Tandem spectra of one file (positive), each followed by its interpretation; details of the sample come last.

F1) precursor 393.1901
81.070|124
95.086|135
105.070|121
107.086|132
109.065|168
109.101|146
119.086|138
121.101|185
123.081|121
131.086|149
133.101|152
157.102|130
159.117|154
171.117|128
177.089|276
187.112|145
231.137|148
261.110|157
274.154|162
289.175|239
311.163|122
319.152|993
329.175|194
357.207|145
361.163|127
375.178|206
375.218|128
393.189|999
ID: By mass alone: 171.117 C13H15+, 131.086 C10H11+, 123.081 C8H11O+, 121.101 C9H13+, 119.086 C9H11+, 109.101 C8H13+, 109.065 C7H9O+, 107.086 C8H11+, 105.070 C8H9+, 95.086 C7H11+, 81.070 C6H9+. tR 7.7 min.

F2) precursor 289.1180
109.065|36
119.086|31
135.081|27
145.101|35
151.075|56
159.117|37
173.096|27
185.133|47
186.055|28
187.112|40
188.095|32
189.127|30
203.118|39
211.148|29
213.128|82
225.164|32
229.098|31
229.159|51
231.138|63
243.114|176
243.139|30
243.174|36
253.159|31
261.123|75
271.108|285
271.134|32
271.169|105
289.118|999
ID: By mass alone: 135.081 C9H11O+, 119.086 C9H11+, 109.065 C7H9O+. tR 7.6 min.

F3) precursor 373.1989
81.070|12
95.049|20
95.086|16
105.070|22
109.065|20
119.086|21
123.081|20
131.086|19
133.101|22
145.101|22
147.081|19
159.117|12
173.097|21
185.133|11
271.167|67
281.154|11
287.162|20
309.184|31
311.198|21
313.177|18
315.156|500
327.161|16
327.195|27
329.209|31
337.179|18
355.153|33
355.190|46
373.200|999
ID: Unknown. tR 7.5 min.

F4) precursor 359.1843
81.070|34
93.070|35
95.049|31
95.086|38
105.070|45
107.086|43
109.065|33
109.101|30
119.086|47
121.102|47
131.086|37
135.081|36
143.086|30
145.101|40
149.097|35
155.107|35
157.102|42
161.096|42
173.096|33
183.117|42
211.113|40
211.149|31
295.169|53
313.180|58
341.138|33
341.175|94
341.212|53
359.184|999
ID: By mass alone: 155.107 C9H15O2+, 149.097 C10H13O+, 143.086 C11H11+, 135.081 C9H11O+, 131.086 C10H11+, 121.102 C9H13+, 119.086 C9H11+, 109.101 C8H13+, 109.065 C7H9O+, 107.086 C8H11+, 105.070 C8H9+, 95.086 C7H11+, 95.049 C6H7O+, 93.070 C7H9+, 81.070 C6H9+. tR 7.8 min.

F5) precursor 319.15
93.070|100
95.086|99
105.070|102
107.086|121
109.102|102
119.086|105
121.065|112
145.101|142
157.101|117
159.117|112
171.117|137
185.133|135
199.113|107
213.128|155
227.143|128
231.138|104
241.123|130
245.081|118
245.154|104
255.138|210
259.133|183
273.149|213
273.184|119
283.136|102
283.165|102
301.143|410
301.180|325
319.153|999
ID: By mass alone: 121.065 C8H9O+, 119.086 C9H11+, 109.102 C8H13+, 107.086 C8H11+, 105.070 C8H9+, 95.086 C7H11+, 93.070 C7H9+. tR 6.9 min.

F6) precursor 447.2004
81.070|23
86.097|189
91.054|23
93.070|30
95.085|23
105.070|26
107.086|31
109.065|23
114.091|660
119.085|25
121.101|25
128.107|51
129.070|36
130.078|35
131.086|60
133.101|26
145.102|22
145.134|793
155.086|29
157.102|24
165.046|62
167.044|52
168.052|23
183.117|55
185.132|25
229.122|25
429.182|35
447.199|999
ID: By mass alone: 145.134 C7H17N2O+, 131.086 C10H11+, 128.107 C7H14NO+, 114.091 C6H12NO+, 86.097 C5H12N+. Commonly read as 86.097 (leucine or isoleucine immonium), though other structures fit. tR 7.2 min.

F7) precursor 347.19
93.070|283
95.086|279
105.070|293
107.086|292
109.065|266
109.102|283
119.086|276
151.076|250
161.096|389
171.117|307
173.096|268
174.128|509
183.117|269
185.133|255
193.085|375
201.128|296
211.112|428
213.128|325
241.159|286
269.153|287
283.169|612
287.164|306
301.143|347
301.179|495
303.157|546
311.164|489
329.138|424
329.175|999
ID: By mass alone: 174.128 C12H16N+, 171.117 C13H15+, 119.086 C9H11+, 109.102 C8H13+, 109.065 C7H9O+, 107.086 C8H11+, 105.070 C8H9+, 95.086 C7H11+, 93.070 C7H9+. tR 7.0 min.

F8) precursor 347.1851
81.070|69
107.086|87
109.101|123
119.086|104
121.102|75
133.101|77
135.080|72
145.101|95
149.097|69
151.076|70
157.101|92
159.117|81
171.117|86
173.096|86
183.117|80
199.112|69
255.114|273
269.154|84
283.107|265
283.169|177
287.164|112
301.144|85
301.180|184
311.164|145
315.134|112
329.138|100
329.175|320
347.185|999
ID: By mass alone: 171.117 C13H15+, 151.076 C9H11O2+, 149.097 C10H13O+, 135.080 C9H11O+, 121.102 C9H13+, 119.086 C9H11+, 109.101 C8H13+, 107.086 C8H11+, 81.070 C6H9+. tR 7.1 min.

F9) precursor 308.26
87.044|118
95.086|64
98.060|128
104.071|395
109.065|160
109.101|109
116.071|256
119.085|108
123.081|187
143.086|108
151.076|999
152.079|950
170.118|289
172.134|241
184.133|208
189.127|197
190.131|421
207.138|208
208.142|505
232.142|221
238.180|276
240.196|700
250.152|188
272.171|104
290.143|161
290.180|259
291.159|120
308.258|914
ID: By mass alone: 172.134 C9H18NO2+, 170.118 C9H16NO2+, 123.081 C8H11O+, 119.085 C9H11+, 116.071 C5H10NO2+, 109.101 C8H13+, 109.065 C7H9O+, 104.071 C4H10NO2+, 98.060 C5H8NO+, 95.086 C7H11+, 87.044 C4H7O2+. tR 7.0 min.

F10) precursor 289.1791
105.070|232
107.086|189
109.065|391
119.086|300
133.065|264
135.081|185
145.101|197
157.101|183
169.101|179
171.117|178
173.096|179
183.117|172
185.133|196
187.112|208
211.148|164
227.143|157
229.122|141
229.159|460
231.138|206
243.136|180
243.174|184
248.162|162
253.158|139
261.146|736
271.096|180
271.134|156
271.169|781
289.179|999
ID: By mass alone: 171.117 C13H15+, 169.101 C13H13+, 135.081 C9H11O+, 119.086 C9H11+, 109.065 C7H9O+, 107.086 C8H11+, 105.070 C8H9+. tR 7.4 min.

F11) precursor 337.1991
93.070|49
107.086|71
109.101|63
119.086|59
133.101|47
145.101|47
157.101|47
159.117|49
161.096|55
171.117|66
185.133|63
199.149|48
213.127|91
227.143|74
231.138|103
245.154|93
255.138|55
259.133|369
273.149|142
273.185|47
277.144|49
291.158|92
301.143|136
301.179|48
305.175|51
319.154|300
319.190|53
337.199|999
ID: By mass alone: 171.117 C13H15+, 119.086 C9H11+, 109.101 C8H13+, 107.086 C8H11+, 93.070 C7H9+. tR 6.9 min.

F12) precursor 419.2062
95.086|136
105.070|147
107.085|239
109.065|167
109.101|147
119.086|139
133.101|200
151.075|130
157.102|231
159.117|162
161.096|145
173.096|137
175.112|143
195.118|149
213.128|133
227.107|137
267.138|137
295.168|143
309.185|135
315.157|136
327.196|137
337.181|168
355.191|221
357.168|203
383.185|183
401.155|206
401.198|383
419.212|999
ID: By mass alone: 119.086 C9H11+, 109.101 C8H13+, 109.065 C7H9O+, 107.085 C8H11+, 105.070 C8H9+, 95.086 C7H11+. tR 7.1 min.

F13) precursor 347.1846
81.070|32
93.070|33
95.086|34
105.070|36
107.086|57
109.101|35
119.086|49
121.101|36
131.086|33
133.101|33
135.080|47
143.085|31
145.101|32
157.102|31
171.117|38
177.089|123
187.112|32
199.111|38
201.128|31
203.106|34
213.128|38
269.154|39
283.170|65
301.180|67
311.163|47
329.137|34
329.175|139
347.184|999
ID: By mass alone: 171.117 C13H15+, 143.085 C11H11+, 135.080 C9H11O+, 131.086 C10H11+, 121.101 C9H13+, 119.086 C9H11+, 109.101 C8H13+, 107.086 C8H11+, 105.070 C8H9+, 95.086 C7H11+, 93.070 C7H9+, 81.070 C6H9+. tR 7.9 min.

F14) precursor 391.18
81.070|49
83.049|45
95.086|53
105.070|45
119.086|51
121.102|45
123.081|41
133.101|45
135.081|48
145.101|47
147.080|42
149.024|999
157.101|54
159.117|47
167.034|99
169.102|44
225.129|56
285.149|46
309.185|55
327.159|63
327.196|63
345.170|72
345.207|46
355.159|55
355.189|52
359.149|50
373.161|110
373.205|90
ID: By mass alone: 119.086 C9H11+, 95.086 C7H11+. tR 7.1 min.

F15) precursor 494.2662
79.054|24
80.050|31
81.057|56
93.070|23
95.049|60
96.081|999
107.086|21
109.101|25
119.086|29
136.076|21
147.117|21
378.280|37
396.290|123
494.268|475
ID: By mass alone: 96.081 C6H10N+, 95.049 C6H7O+. tR 7.7 min.

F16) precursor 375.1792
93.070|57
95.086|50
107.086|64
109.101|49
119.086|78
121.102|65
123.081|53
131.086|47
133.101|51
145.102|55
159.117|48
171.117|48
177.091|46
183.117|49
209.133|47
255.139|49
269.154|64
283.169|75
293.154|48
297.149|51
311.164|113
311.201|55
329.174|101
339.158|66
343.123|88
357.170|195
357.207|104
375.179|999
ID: By mass alone: 171.117 C13H15+, 131.086 C10H11+, 123.081 C8H11O+, 121.102 C9H13+, 119.086 C9H11+, 109.101 C8H13+, 107.086 C8H11+, 95.086 C7H11+, 93.070 C7H9+. tR 6.9 min.

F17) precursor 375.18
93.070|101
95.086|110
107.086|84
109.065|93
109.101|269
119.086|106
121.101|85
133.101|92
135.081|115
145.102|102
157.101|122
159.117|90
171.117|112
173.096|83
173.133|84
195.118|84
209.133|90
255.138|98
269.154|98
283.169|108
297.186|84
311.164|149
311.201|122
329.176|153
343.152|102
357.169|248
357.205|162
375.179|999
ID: By mass alone: 173.133 C13H17+, 171.117 C13H15+, 135.081 C9H11O+, 121.101 C9H13+, 119.086 C9H11+, 109.101 C8H13+, 109.065 C7H9O+, 107.086 C8H11+, 95.086 C7H11+, 93.070 C7H9+. tR 7.3 min.

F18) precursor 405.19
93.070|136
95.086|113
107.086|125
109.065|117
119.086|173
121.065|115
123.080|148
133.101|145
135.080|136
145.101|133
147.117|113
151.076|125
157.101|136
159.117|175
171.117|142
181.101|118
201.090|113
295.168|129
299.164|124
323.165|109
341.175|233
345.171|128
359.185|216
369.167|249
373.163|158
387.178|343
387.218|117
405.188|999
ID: By mass alone: 171.117 C13H15+, 147.117 C11H15+, 135.080 C9H11O+, 123.080 C8H11O+, 121.065 C8H9O+, 119.086 C9H11+, 107.086 C8H11+, 95.086 C7H11+, 93.070 C7H9+. tR 7.4 min.

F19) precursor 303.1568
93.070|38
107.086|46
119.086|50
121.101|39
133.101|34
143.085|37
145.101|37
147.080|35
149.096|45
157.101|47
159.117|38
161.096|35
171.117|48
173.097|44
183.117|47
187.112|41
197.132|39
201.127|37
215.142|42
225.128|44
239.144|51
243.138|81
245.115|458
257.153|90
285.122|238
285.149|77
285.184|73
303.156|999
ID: By mass alone: 149.096 C10H13O+, 121.101 C9H13+, 119.086 C9H11+, 107.086 C8H11+, 93.070 C7H9+. tR 7.0 min.

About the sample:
Source given for the study: environmental samples
Instrument: Q Exactive
Extract: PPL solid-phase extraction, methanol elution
Latitude and longitude as deposited: 34.85 N, 121.41 W
Material: seawater dissolved organic matter
Method: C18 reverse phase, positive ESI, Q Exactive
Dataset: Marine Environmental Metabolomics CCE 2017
